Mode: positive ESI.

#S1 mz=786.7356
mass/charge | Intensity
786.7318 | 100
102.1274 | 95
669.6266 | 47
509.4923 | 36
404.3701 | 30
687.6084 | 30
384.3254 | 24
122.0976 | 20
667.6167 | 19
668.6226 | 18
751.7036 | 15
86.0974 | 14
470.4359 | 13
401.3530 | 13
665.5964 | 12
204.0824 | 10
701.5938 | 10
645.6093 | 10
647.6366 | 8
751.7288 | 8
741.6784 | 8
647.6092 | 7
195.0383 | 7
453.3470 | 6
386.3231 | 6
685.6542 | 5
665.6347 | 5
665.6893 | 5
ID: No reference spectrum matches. Formula: undetermined. Losses from the precursor: H2O + NH3 to 751.7036. By mass alone: 122.0976 C8H12N+, 102.1274 C6H16N+, 86.0974 C5H12N+. Often a marker: 86.0974 (leucine or isoleucine immonium); isomers are possible. It comes off at 736 s.

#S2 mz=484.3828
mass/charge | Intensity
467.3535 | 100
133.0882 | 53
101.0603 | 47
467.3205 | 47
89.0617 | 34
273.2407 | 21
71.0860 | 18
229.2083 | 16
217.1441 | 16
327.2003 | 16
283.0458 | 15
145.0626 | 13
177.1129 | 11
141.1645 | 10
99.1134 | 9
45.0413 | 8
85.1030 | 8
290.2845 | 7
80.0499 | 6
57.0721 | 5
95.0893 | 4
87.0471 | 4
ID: Ion formula probably C24H54NO8+. Confidence 0.53. It comes off at 737 s.
Peak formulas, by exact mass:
71.0860: C5H11+
101.0603: C5H9O2+
141.1645: C10H21+
177.1129: C8H17O4+
217.1441: C11H21O4+
327.2003: C14H31O8+ (loss of C10H23N)
467.3535: C24H51O8+ (loss of NH3)

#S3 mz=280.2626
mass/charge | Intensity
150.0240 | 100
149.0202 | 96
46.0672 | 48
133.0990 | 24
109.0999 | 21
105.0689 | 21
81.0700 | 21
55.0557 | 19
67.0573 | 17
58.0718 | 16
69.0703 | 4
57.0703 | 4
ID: Ion formula probably C18H34NO+. This spectrum alone may not be enough to confirm it. Much of the strong signal is not assigned to this ion. It comes off at 738 s.

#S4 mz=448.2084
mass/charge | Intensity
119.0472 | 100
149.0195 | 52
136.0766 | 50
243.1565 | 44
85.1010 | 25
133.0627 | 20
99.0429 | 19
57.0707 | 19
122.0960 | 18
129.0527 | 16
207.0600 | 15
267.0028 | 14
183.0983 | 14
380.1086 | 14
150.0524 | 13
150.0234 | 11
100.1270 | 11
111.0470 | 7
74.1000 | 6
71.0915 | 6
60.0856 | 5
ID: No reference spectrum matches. Candidate ion formulas, none certain: C22H30N3O7+, score 0.08. By mass alone: 85.1010 C6H13+, 57.0707 C4H9+. It comes off at 738 s.

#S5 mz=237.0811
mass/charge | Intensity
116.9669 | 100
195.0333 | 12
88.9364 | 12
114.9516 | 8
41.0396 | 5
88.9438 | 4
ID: Reads as calcium adduct ion (CaC8H21O3S+). Confidence 0.93. It comes off at 739 s.

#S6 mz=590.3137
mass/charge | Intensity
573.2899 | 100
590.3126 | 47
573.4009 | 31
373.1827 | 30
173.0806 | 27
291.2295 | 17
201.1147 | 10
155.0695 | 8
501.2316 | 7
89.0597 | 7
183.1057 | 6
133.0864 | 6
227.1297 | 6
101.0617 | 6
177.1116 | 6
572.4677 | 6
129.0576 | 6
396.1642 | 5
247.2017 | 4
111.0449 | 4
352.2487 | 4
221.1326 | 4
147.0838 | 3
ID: C28H48NO12+; most likely C28H44O12 as [M+NH4]+. No structure assigned. Confidence 0.89. It comes off at 739 s.
Candidates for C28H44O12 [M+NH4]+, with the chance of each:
11% O=C1CCCCC(=O)OCCCCOC(=O)CCC(=O)OCCCCOC(=O)CCCCC(=O)OCCCCO1 (in silico)
89% something else
Peak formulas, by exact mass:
89.0597: C4H9O2+
111.0449: C6H7O2+
133.0864: C6H13O3+
155.0695: C8H11O3+
173.0806: C8H13O4+
177.1116: C8H17O4+
227.1297: C12H19O4+
291.2295: C19H31O2+
373.1827: C18H29O8+
501.2316: C24H37O11+ (loss of C4H11NO)
573.2899: C28H45O12+ (loss of NH3)
590.3126: C28H48NO12+ precursor

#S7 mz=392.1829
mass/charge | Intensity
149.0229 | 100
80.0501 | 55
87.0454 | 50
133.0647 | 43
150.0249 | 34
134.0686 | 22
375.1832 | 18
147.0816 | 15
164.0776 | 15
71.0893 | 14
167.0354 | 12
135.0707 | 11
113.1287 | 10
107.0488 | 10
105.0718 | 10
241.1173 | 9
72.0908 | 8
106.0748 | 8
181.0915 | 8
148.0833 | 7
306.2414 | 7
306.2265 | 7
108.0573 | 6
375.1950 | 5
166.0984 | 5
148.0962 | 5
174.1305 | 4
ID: Ion formula probably C19H26N3O6+. This spectrum alone may not be enough to confirm it. Confidence 0.63. It comes off at 740 s.
Candidates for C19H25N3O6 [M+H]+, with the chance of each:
13% Phe-Glu-Pro, NC(Cc1ccccc1)C(=O)NC(CCC(=O)O)C(=O)N1CCCC1C(=O)O
87% something else
Peak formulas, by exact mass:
80.0501: C5H6N+
87.0454: C4H7O2+
107.0488: C7H7O+
133.0647: C9H9O+
147.0816: C10H11O+
148.0962: C6H14NO3+
149.0229: C8H5O3+
166.0984: C8H12N3O+
167.0354: C8H7O4+
241.1173: C11H17N2O4+ (loss of C8H9NO2)

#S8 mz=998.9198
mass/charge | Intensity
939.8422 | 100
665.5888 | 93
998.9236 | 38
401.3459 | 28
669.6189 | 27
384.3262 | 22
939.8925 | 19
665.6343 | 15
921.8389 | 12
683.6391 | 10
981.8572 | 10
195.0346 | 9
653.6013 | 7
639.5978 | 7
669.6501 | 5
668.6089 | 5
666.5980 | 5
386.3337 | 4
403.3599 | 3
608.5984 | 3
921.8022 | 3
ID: Ion formula probably C64H120NO6+. A better scan would help confirm this. Confidence 0.76. It comes off at 742 s.
Peak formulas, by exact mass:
384.3262: C26H42NO+
639.5978: C40H79O5+
653.6013: C41H81O5+
666.5980: C41H80NO5+
669.6189: C45H81O3+
669.6501: C46H85O2+
683.6391: C46H83O3+
939.8422: C61H111O6+ (loss of C3H9N)

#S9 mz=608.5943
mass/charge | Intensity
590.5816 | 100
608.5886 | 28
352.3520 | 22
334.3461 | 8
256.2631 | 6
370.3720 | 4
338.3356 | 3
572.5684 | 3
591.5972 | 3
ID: Tentatively the lipid Cer 39:1;O2 (C39H77NO3, [M+H]+). Confidence 0.60. It comes off at 743 s.
Peak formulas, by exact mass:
256.2631: C16H34NO+
334.3461: C23H44N+
590.5816: C39H76NO2+ (loss of H2O)

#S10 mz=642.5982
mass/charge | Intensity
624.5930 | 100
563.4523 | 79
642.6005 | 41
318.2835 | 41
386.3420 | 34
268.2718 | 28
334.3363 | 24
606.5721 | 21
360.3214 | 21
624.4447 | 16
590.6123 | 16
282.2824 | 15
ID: Ion formula probably C39H80NO5+. A better scan would help confirm this. It comes off at 743 s.

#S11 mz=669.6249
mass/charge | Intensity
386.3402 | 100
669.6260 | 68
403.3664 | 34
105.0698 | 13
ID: Tentatively CCCCCCCCCCCCCCCCCC(=O)NCc1cccc(CNC(=O)CCCCCCCCCCCCCCCCC)c1 or a related isomer (C44H80N2O2, [M+H]+). Confidence 0.60. It comes off at 743 s.
Candidates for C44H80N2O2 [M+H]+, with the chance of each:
60% CCCCCCCCCCCCCCCCCC(=O)NCc1cccc(CNC(=O)CCCCCCCCCCCCCCCCC)c1
40% something else
Peak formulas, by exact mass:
105.0698: C8H9+
386.3402: C26H44NO+
403.3664: C26H47N2O+
669.6260: C44H81N2O2+ precursor

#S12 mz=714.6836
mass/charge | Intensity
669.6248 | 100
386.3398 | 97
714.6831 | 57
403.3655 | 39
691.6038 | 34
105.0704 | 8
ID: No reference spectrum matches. Candidate ion formulas, none certain: C46H88N3O2+, score 0.08. Losses from the precursor: C2H7N to 669.6248. By mass alone: 105.0704 C8H9+. It comes off at 743 s.

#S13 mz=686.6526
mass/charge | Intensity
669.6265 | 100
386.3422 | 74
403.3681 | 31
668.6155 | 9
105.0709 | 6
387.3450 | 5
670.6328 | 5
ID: C44H84N3O2+; most likely C44H80N2O2 as [M+NH4]+. No structure assigned. Confidence 0.80. It comes off at 744 s.
Candidates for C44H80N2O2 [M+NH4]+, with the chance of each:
48% CCCCCCCCCCCCCCCCCC(=O)NCc1cccc(CNC(=O)CCCCCCCCCCCCCCCCC)c1
3% CCCCCCCCCCCCCCCCCC(=O)NCc1ccc(CNC(=O)CCCCCCCCCCCCCCCCC)cc1
49% something else
Peak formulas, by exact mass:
105.0709: C8H9+
386.3422: C26H44NO+
403.3681: C26H47N2O+
669.6265: C44H81N2O2+ (loss of NH3)

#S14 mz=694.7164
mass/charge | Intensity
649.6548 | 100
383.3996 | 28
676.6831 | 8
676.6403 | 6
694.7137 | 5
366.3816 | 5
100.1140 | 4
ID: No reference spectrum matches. Candidate ion formulas, none certain: C49H92N+, score 0.11. Losses from the precursor: C2H7N to 649.6548. It comes off at 744 s.

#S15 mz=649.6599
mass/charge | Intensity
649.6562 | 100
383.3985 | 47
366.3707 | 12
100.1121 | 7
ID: Tentatively N-[6-(octadecanoylamino)hexyl]octadecanamide, CCCCCCCCCCCCCCCCCC(=O)NCCCCCCNC(=O)CCCCCCCCCCCCCCCCC or a related isomer (C42H84N2O2, [M+H]+). Likely class: Fatty Acyls. Confidence 0.63. It comes off at 746 s.
Candidates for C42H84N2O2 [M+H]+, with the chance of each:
63% N-[6-(octadecanoylamino)hexyl]octadecanamide, CCCCCCCCCCCCCCCCCC(=O)NCCCCCCNC(=O)CCCCCCCCCCCCCCCCC
37% something else
Peak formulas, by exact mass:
100.1121: C6H14N+
366.3707: C24H48NO+
383.3985: C24H51N2O+
649.6562: C42H85N2O2+ precursor

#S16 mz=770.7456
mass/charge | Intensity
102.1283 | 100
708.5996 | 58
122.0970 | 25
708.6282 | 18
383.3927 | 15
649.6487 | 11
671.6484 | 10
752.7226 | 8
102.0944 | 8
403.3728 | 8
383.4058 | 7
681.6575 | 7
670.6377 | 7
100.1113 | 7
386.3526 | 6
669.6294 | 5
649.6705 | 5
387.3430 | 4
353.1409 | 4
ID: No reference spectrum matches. Formula: undetermined. By mass alone: 122.0970 C8H12N+, 102.1283 C6H16N+, 100.1113 C6H14N+. It comes off at 747 s.

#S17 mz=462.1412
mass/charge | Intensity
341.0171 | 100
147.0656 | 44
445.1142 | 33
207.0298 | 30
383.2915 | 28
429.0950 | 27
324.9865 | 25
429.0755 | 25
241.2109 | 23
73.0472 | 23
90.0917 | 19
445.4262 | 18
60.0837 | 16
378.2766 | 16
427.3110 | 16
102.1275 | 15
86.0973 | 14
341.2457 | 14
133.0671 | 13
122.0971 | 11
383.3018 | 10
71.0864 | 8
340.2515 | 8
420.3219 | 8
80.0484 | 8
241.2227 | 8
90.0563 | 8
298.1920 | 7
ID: Reads as siloxane background ion. Confidence 0.95. It comes off at 748 s.

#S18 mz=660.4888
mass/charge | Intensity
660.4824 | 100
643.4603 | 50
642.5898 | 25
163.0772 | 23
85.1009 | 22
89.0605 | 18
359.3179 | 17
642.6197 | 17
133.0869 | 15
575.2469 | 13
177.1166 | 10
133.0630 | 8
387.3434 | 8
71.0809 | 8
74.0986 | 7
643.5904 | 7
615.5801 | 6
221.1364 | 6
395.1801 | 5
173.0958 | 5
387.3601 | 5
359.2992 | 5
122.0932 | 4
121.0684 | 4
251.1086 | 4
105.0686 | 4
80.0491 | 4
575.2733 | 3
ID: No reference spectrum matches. Formula: undetermined. Losses from the precursor: NH3 to 643.4603. By mass alone: 89.0605 C4H9O2+, 85.1009 C6H13+. Often a marker: 89.0605 (polyethylene glycol unit); isomers are possible. It comes off at 751 s.

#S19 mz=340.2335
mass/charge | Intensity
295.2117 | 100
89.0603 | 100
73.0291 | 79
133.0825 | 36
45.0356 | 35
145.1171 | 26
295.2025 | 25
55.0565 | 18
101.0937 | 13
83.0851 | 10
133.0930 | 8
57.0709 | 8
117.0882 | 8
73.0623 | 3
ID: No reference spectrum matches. Candidate ion formulas, none certain: C15H34NO7+, score 0.27. Losses from the precursor: CH3NO to 295.2117. By mass alone: 89.0603 C4H9O2+, 83.0851 C6H11+, 73.0291 C3H5O2+, 57.0709 C4H9+. Often a marker: 89.0603 (polyethylene glycol unit); isomers are possible. It comes off at 751 s.

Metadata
Source given for the study: unidentified soil organisms
Acquired on: TripleTOF 5600
Material: soil
Method: positive mode, TripleTOF 5600
Title: Nitrogen deposition soil samples
